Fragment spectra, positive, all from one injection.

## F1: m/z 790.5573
+++ [>50%]:
790.5590 [precursor]
++ [15-50%]:
772.5506 [C42H79NO9P+ (H2O lost)] 756.5524 184.0739 [C5H15NO4P+]
+ [<15%]:
773.5471 754.5289 702.4649 690.4750
Best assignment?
Tentative composition C42H81NO10P+. Confidence 0.69. Elutes at 4.3 min.

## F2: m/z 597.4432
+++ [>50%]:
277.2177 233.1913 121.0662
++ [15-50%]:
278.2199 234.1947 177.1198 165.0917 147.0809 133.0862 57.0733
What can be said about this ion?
Low-mass fragments fit 165.0917 C10H13O2+, 133.0862 C6H13O3+. Commonly read as 133.0862 (polyethylene glycol unit), though other structures fit. Formula: undetermined. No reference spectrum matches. Elutes at 3.5 min.

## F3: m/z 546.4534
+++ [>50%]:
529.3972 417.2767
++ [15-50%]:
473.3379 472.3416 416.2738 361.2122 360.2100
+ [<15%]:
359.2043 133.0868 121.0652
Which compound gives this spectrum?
Low-mass fragments fit 133.0868 C6H13O3+, 121.0652 C8H9O+. Formula: undetermined. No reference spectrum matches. Elutes at 2.3 min.

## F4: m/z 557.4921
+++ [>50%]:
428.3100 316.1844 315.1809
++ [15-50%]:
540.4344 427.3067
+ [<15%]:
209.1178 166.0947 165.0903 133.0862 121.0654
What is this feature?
Low-mass fragments fit 133.0862 C6H13O3+, 121.0654 C8H9O+. Formula: undetermined. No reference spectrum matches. Elutes at 3.7 min.

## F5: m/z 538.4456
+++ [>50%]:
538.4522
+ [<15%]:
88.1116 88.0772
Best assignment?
Reads as siloxane background ion. A better scan would help confirm this. Confidence 0.93. Elutes at 4.0 min.

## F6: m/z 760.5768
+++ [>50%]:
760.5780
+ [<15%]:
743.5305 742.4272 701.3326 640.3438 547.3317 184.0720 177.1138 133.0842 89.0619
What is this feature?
Tentative composition C38H82NO13+. The call may need more than this one scan. Elutes at 2.2 min.

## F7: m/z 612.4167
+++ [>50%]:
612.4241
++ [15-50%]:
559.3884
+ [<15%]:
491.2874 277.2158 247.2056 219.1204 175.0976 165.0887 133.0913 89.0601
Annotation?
Low-mass fragments fit 89.0601 C4H9O2+. Commonly read as 89.0601 (polyethylene glycol unit), though other structures fit. Formula: undetermined. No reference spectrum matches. Elutes at 3.4 min.

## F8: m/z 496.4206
+++ [>50%]:
496.4200 [precursor]
++ [15-50%]:
283.1740 [C12H27O7+]
+ [<15%]:
479.4297 479.3979 282.2919 177.1039 133.0841 100.1101 89.0676 89.0584
Annotation?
Tentative composition C26H58NO7+. A better scan would help confirm this. Confidence 0.70. Elutes at 2.4 min.
Candidates for C26H54O7 [M+NH4]+, with the chance of each: 27% 3,6,9,12,15,18-Hexaoxadotriacontan-1-ol, CCCCCCCCCCCCCCOCCOCCOCCOCCOCCOCCO; 73% not listed

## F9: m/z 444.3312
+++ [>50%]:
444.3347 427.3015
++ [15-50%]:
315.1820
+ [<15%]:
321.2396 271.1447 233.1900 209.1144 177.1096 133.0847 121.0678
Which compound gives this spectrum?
Composition C24H46NO6+; not identified further. A better scan would help confirm this. Elutes at 2.7 min.

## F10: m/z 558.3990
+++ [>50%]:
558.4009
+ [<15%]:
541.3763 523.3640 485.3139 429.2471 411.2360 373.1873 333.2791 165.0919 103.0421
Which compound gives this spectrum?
Precursor loses NH3 to 541.3763, H2O + NH3 to 523.3640. Low-mass fragments fit 165.0919 C10H13O2+. Formula: undetermined. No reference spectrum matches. Elutes at 2.1 min.

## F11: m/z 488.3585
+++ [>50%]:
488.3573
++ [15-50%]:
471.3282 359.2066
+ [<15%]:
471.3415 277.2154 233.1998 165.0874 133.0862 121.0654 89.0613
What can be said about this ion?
Low-mass fragments fit 133.0862 C6H13O3+, 121.0654 C8H9O+. Formula: undetermined. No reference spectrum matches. Elutes at 2.9 min.

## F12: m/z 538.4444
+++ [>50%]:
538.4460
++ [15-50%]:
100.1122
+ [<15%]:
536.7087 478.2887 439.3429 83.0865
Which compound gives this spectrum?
Low-mass fragments fit 100.1122 C6H14N+. Candidate ion formulas, none certain: C32H60NO5+ (score 0.36, explains 66%). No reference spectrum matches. Elutes at 2.5 min.

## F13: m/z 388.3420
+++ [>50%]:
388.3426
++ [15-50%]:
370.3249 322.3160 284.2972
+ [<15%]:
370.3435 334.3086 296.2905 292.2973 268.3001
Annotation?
Composition C22H46NO4+; not identified further. A better scan would help confirm this. Elutes at 2.7 min.

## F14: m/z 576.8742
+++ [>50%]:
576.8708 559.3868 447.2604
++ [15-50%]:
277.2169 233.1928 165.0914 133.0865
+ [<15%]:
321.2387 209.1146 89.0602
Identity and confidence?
Low-mass fragments fit 133.0865 C6H13O3+, 89.0602 C4H9O2+. Commonly read as 133.0865 (polyethylene glycol unit), though other structures fit. Formula: undetermined. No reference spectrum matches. Elutes at 3.5 min.

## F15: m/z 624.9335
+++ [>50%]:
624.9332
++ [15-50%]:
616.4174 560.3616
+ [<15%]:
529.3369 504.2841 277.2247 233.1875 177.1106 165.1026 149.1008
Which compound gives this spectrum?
Low-mass fragments fit 165.1026 C9H13N2O+. Formula: undetermined. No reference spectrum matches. Elutes at 2.7 min.

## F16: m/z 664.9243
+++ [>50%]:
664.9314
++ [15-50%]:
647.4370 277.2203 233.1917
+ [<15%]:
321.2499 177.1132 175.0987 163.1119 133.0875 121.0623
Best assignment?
Low-mass fragments fit 163.1119 C11H15O+. Formula: undetermined. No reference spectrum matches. Elutes at 3.3 min.

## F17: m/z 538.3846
+++ [>50%]:
538.3842 [precursor]
+ [<15%]:
277.2156 [C18H29O2+] 233.2029 175.0966 [C8H15O4+]
What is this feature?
Tentative composition C27H57NO7P+. Confidence 0.54. Elutes at 3.8 min.

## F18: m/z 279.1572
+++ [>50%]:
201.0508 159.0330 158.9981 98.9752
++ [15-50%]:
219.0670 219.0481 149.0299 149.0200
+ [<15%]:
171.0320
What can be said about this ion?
Probably not a sample metabolite as such: calcium adduct ion, CaC10H27N2O4+. Confidence 0.73. Elutes at 4.2 min.

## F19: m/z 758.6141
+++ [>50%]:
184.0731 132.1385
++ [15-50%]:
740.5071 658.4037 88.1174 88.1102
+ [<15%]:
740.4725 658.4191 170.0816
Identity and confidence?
Low-mass fragments fit 170.0816 C8H12NO3+, 132.1385 C7H18NO+. Formula: undetermined. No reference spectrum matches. Elutes at 3.5 min.

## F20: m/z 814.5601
+++ [>50%]:
814.5577 [precursor]
++ [15-50%]:
796.5505 [C44H79NO9P+ (H2O lost)] 780.5521 184.0733 [C5H15NO4P+]
+ [<15%]:
796.6071 778.5428 [C44H77NO8P+ (2 H2O lost)] 726.4703 [C39H69NO9P+ (C5H12O lost)] 673.4901 124.9997
Which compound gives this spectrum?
Tentative composition C44H81NO10P+. Likely class: Glycerophospholipids. Confidence 0.83. Elutes at 4.5 min.

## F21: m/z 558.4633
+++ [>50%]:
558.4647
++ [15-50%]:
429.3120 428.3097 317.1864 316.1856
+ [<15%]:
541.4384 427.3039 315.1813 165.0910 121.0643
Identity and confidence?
Tentative composition C32H62NO6+. The selected precursor is its M+2 isotope peak. Elutes at 3.7 min.

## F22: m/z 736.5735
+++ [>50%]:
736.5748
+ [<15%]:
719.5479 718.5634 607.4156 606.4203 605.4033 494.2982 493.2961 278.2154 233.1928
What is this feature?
Tentative composition C40H81NO8P+. The selected precursor is its M+2 isotope peak. Elutes at 3.4 min.

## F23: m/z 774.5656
+++ [>50%]:
756.5507 [C42H79NO8P+ (H2O lost)]
++ [15-50%]:
633.5097 [C39H69O6+ (C3H12NO3P lost)] 184.0733 [C5H15NO4P+]
+ [<15%]:
756.4856 740.5240 [C41H75NO8P+ (CH6O lost)] 616.4102 615.4879 [C39H68O3P+ (C3H13NO6 lost)]
Identity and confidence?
Probably PC 34:2;O, C42H80NO9P, as [M+H]+. Confidence 0.72. Elutes at 4.5 min.

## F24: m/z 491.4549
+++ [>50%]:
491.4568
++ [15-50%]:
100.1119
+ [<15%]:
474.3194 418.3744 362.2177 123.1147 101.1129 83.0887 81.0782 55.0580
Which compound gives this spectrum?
Tentative composition C31H59N2O2+. A better scan would help confirm this. Elutes at 4.7 min.

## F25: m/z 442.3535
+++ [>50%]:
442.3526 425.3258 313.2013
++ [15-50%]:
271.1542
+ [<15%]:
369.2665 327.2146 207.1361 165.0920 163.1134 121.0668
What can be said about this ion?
Low-mass fragments fit 165.0920 C10H13O2+. Candidate ion formulas, none certain: C25H48NO5+ (score 0.48, explains 49%). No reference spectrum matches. Elutes at 2.1 min.

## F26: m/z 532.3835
+++ [>50%]:
532.3835 [precursor]
++ [15-50%]:
515.3603 [C28H51O8+ (NH3 lost)]
+ [<15%]:
403.2312 [C20H35O8+ (C8H19N lost)] 321.2380 277.2160 [C18H29O2+] 264.0658 233.1992 233.1813 209.1233 133.0867
What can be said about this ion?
[M+NH4]+ of C28H50O8; a weak lead is CC(C)(C)CC(C)(C)c1ccc(OCCOCCOCCOCCOCCOCCOCCO)cc1 or something close to it. Confidence 0.52. Elutes at 2.8 min.
Candidates for C28H50O8 [M+NH4]+, with the chance of each: 40% CC(C)(C)CC(C)(C)c1ccc(OCCOCCOCCOCCOCCOCCOCCO)cc1; 3% CCCCCC(C)(C)c1ccc(OCCOCCOCCOCCOCCOCCOCCO)cc1; 57% not listed

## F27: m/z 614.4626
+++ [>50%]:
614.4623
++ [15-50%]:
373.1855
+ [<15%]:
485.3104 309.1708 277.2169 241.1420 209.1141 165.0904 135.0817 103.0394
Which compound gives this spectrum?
Low-mass fragments fit 103.0394 C4H7O3+. Formula: undetermined. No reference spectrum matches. Elutes at 2.1 min.

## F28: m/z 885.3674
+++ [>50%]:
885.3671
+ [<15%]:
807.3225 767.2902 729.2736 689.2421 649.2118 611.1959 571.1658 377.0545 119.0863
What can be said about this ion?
Precursor loses C6H6 to 807.3225. Low-mass fragments fit 119.0863 C9H11+. Formula: undetermined. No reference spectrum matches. Elutes at 4.1 min.

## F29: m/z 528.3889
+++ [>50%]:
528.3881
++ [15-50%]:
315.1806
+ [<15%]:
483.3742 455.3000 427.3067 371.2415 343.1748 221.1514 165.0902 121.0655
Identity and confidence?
Low-mass fragments fit 121.0655 C8H9O+. Formula: undetermined. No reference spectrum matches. Elutes at 2.6 min.

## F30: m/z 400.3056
+++ [>50%]:
400.3076 [precursor] 383.2806 [C22H39O5+ (NH3 lost)] 271.1520
+ [<15%]:
233.1897 165.0964 121.0686 121.0632 88.1096 57.0798
Best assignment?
Tentative composition C22H42NO5+. The call may need more than this one scan. Confidence 0.72. Elutes at 2.7 min.
Candidates for C22H38O5 [M+NH4]+, with the chance of each: 26% Triton X-45(n=4), CC(C)(C)CC(C)(C)c1ccc(OCCOCCOCCOCCO)cc1; 74% not listed

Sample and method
This injection: run type: pooled QC; method: positive mode
Project: Metabolomics Workbench ST000671 - GNPS - LCR/HCR rat mitochondrial study
